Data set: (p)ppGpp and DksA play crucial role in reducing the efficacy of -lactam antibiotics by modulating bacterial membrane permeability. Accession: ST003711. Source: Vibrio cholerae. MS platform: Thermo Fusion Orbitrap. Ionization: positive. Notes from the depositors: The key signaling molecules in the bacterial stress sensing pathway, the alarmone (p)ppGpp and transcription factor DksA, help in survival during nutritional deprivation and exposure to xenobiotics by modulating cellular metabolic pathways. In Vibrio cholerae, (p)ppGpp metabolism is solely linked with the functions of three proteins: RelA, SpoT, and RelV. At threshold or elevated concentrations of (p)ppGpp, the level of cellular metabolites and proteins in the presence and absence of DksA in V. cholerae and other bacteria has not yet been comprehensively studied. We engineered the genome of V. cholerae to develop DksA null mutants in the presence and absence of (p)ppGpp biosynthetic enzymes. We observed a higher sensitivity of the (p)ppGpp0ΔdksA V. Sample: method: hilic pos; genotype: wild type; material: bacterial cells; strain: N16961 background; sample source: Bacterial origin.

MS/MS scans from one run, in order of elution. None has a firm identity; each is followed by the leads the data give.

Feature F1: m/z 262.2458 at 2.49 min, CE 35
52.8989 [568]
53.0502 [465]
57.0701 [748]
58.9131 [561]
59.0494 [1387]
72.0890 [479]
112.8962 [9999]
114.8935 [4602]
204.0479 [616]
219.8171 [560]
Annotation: The ion is C15H33O3+. What was isolated is the M+1 isotope of that ion. The spectrum may be mixed.

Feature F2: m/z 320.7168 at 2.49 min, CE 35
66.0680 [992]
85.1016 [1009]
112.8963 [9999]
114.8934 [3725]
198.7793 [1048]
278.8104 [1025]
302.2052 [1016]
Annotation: Reads as inorganic or metal-containing ion. A better scan would help confirm this. Estimated probability 0.78.

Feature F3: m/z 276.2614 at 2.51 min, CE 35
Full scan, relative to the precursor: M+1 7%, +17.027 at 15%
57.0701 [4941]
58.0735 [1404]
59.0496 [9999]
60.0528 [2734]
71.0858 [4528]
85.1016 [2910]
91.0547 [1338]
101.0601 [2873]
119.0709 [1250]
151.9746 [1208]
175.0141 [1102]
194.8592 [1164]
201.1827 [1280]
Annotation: Ion C16H35O3+, likely [M+H]+ of C16H34O3; structure open. What was isolated is the M+1 isotope of that ion. Estimated probability 0.90.
